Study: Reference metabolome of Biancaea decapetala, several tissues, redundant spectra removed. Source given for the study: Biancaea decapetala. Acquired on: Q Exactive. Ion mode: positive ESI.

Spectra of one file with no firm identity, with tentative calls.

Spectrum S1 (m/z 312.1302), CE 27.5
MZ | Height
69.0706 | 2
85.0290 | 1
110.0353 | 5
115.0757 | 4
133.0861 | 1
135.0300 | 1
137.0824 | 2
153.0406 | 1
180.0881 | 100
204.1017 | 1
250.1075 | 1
Likely N2,N2-Dimethylguanosine, CN(C)c1nc2c(ncn2C2OC(CO)C(O)C2O)c(=O)[nH]1 (C12H17N5O5, [M+H]+). Likely class: Purine nucleosides. Confidence 0.86.
Peak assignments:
  180.0881 = C7H10N5O+
  115.0757 = C6H11O2+
  110.0353 = C4H4N3O+
Possible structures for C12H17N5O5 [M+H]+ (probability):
  86% N2,N2-Dimethylguanosine, CN(C)c1nc2c(ncn2C2OC(CO)C(O)C2O)c(=O)[nH]1
  14% something else

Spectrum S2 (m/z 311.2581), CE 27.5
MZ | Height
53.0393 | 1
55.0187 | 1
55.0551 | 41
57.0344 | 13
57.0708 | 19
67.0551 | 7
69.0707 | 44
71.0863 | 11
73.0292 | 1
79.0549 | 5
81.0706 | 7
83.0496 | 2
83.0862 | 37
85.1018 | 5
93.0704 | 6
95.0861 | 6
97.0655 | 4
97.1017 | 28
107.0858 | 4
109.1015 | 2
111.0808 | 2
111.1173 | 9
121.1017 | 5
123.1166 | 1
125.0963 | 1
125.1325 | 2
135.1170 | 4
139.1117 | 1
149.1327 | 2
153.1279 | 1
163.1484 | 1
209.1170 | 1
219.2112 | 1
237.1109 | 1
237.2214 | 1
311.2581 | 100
A weak lead: MG 16:1, C19H36O4, [M+H-H2O]+. Confidence 0.52.
Peak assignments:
  311.2581 = precursor
  135.1170 = C10H15+
  125.1325 = C9H17+
  121.1017 = C9H13+
  111.1173 = C8H15+
  109.1015 = C8H13+
  107.0858 = C8H11+
  97.1017 = C7H13+
  97.0655 = C6H9O+
  95.0861 = C7H11+
  93.0704 = C7H9+
  85.1018 = C6H13+
  83.0862 = C6H11+
  81.0706 = C6H9+
  79.0549 = C6H7+
  71.0863 = C5H11+
  69.0707 = C5H9+
  67.0551 = C5H7+
  57.0708 = C4H9+
  57.0344 = C3H5O+
  55.0551 = C4H7+

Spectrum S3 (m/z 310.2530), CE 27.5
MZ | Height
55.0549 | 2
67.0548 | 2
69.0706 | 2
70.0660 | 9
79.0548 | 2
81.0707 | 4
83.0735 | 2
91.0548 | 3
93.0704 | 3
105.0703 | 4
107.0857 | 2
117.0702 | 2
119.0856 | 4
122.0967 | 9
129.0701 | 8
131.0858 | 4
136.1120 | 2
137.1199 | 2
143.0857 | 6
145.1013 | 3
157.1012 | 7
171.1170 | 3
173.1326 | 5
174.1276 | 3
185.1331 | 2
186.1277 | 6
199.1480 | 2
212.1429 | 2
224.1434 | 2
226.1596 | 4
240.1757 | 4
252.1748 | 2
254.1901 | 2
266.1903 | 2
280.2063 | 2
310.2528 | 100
Ion formula probably C22H32N+. Confidence 0.77.
Peak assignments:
  310.2528 = precursor
  280.2063 = C20H26N+
  266.1903 = C19H24N+
  254.1901 = C18H24N+
  252.1748 = C18H22N+
  240.1757 = C17H22N+
  226.1596 = C16H20N+
  224.1434 = C16H18N+
  212.1429 = C15H18N+
  199.1480 = C15H19+
  186.1277 = C13H16N+
  185.1331 = C14H17+
  174.1276 = C12H16N+
  173.1326 = C13H17+
  171.1170 = C13H15+
  157.1012 = C12H13+
  145.1013 = C11H13+
  143.0857 = C11H11+
  136.1120 = C9H14N+
  131.0858 = C10H11+
  129.0701 = C10H9+
  122.0967 = C8H12N+
  119.0856 = C9H11+
  117.0702 = C9H9+
  107.0857 = C8H11+
  105.0703 = C8H9+
  93.0704 = C7H9+
  91.0548 = C7H7+
  81.0707 = C6H9+
  79.0548 = C6H7+
  70.0660 = C4H8N+
  69.0706 = C5H9+
  67.0548 = C5H7+
  55.0549 = C4H7+

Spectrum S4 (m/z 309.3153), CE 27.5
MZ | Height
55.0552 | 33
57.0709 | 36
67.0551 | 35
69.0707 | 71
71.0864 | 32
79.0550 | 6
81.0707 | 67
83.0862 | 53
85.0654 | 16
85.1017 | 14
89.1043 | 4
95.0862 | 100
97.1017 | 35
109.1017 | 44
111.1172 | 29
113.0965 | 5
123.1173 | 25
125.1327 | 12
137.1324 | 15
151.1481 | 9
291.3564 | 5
A weak lead: FOH 21:2, C21H40O, [M+H]+. Confidence 0.52.
Peak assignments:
  151.1481 = C11H19+
  137.1324 = C10H17+
  125.1327 = C9H17+
  123.1173 = C9H15+
  113.0965 = C7H13O+
  111.1172 = C8H15+
  109.1017 = C8H13+
  97.1017 = C7H13+
  95.0862 = C7H11+
  85.1017 = C6H13+
  85.0654 = C5H9O+
  83.0862 = C6H11+
  81.0707 = C6H9+
  79.0550 = C6H7+
  71.0864 = C5H11+
  69.0707 = C5H9+
  67.0551 = C5H7+
  57.0709 = C4H9+
  55.0552 = C4H7+

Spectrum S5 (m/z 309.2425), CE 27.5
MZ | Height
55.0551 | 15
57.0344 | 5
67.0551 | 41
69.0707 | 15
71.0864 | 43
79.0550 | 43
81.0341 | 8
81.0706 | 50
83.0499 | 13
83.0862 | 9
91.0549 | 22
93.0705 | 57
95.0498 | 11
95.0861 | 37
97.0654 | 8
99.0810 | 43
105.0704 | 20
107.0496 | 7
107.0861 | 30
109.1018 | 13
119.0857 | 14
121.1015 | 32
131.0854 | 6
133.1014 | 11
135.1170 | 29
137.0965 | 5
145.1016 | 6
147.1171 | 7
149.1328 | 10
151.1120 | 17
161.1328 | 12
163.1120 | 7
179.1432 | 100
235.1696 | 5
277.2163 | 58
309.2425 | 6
A weak lead: FA 18:3;O methyl ester, C19H32O3, [M+H]+. Confidence 0.65.
Peak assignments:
  309.2425 = precursor
  277.2163 = C18H29O2+
  235.1696 = C15H23O2+
  179.1432 = C12H19O+
  163.1120 = C11H15O+
  161.1328 = C12H17+
  151.1120 = C10H15O+
  149.1328 = C11H17+
  147.1171 = C11H15+
  145.1016 = C11H13+
  137.0965 = C9H13O+
  135.1170 = C10H15+
  133.1014 = C10H13+
  131.0854 = C10H11+
  121.1015 = C9H13+
  119.0857 = C9H11+
  109.1018 = C8H13+
  107.0861 = C8H11+
  107.0496 = C7H7O+
  105.0704 = C8H9+
  99.0810 = C6H11O+
  97.0654 = C6H9O+
  95.0861 = C7H11+
  95.0498 = C6H7O+
  93.0705 = C7H9+
  91.0549 = C7H7+
  83.0862 = C6H11+
  83.0499 = C5H7O+
  81.0706 = C6H9+
  81.0341 = C5H5O+
  79.0550 = C6H7+
  71.0864 = C5H11+
  69.0707 = C5H9+
  67.0551 = C5H7+
  57.0344 = C3H5O+
  55.0551 = C4H7+

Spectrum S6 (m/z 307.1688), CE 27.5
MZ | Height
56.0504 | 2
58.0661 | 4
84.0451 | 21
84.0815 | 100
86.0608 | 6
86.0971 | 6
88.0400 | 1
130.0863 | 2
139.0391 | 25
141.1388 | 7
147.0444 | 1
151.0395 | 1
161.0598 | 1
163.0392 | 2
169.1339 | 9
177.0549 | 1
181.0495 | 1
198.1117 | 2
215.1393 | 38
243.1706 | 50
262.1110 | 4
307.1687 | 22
Low-mass fragments fit 169.1339 C9H17N2O+, 141.1388 C8H17N2+, 86.0971 C5H12N+.

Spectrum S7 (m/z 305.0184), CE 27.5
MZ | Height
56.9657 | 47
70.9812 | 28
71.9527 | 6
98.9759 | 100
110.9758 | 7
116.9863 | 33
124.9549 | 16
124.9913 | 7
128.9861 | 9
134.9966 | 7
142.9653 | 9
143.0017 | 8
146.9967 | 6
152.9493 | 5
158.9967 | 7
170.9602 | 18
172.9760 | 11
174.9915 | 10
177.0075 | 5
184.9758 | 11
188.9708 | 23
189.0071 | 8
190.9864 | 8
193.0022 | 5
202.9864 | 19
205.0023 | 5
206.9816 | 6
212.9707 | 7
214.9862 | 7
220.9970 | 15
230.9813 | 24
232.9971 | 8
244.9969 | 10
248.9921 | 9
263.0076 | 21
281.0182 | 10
Reads as calcium adduct ion (CaC9H13O9+). Confidence 0.79.

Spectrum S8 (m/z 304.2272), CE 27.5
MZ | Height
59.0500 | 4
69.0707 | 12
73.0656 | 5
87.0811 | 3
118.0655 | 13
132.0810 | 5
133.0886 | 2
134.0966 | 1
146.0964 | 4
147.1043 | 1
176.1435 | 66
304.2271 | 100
Ion formula probably C19H30NO2+. Confidence 0.77.
Peak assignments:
  304.2271 = precursor
  176.1435 = C12H18N+
  146.0964 = C10H12N+
  132.0810 = C9H10N+
  118.0655 = C8H8N+
  73.0656 = C4H9O+
  69.0707 = C5H9+
  59.0500 = C3H7O+
